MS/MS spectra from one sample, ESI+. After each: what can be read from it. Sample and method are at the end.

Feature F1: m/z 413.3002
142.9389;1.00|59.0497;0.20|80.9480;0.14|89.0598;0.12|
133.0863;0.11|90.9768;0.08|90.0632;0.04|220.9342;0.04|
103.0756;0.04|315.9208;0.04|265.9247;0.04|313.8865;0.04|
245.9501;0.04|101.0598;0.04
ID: Low-mass fragments fit 133.0863 C6H13O3+, 89.0598 C4H9O2+, 59.0497 C3H7O+. Eluted at 240 s.

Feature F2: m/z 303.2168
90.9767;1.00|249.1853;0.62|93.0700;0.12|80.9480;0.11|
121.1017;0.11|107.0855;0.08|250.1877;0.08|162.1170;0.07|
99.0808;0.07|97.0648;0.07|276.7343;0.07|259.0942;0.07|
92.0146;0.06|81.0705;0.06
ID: Losses from the precursor: 3 H2O to 249.1853. Low-mass fragments fit 99.0808 C6H11O+, 97.0648 C6H9O+, 93.0700 C7H9+, 81.0705 C6H9+. Eluted at 236 s.

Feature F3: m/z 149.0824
67.0295;1.00 C3H3N2+|149.0824;0.35 C7H9N4+ (precursor)|122.0715;0.17 C6H8N3+|109.0762;0.11 C6H9N2+|
108.0684;0.11 C6H8N2+•|107.0605;0.09 C6H7N2+|110.0841;0.09|108.0557;0.08 C5H6N3+|
140.0822;0.06|132.1024;0.06|124.9682;0.05|123.9646;0.05|
111.0792;0.04|110.0713;0.04 C5H8N3+
ID: Ion C7H9N4+, likely [M+H]+ of C7H8N4; structure open. Estimated probability 0.77. Eluted at 494 s.
Candidates for C7H8N4 [M+H]+, with the chance of each: (2,6-dimethylpyrimidin-4-yl)cyanamide, Cc1cc(NC#N)nc(C)n1 0.40; (4,6-Dimethylpyrimidin-2-yl)cyanamide, Cc1cc(C)nc(NC#N)n1 0.14; 5,7-dimethyl-[1,2,4]triazolo[1,5-a]pyrimidine, Cc1cc(C)n2ncnc2n1 0.10; something else 0.36

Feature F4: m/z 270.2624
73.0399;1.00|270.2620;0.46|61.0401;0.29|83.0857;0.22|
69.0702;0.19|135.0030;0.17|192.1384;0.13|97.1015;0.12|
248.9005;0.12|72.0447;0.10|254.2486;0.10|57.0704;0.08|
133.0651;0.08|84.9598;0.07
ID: Ion formula probably C16H33N2O+. The selected precursor is its M+1 isotope peak. Estimated probability 0.68. Eluted at 281 s.

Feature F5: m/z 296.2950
296.2952;1.00 C19H38NO+ (precursor)|80.9481;0.61|90.9767;0.57|69.0703;0.42 C5H9+|
83.0857;0.35 C6H11+|60.0449;0.32 C2H6NO+|254.2843;0.25 C17H36N+|57.0704;0.24 C4H9+|
97.1013;0.20 C7H13+|111.1171;0.18 C8H15+|55.0548;0.15 C4H7+|85.1014;0.14 C6H13+|
71.0858;0.11 C5H11+|82.9452;0.10
ID: Ion formula C19H38NO+; adduct and structure open. Estimated probability 1.00. Eluted at 498 s.

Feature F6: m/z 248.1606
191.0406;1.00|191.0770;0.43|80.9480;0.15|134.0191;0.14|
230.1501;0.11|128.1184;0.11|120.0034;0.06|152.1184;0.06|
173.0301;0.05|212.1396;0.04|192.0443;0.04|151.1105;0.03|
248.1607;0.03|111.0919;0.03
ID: Losses from the precursor: H2O to 230.1501. Low-mass fragments fit 128.1184 C6H14N3+. Eluted at 14 s.

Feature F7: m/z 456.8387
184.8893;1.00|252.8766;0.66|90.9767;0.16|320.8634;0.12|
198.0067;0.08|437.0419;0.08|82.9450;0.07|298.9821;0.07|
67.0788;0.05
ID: Likely inorganic or metal-containing ion. Estimated probability 0.80. Eluted at 424 s.

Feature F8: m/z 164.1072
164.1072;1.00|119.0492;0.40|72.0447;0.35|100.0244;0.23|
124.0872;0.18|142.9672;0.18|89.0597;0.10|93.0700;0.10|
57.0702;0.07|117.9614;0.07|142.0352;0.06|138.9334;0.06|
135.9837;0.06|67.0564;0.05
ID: Ion formula C10H14NO+; adduct and structure open. A better scan would help confirm this. Eluted at 194 s.

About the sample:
Organism or sample type: Homo sapiens
Instrument: Q Exactive
Material: serum
Project: U19 T1000 Serum Untargeted Metabolomics
Accession: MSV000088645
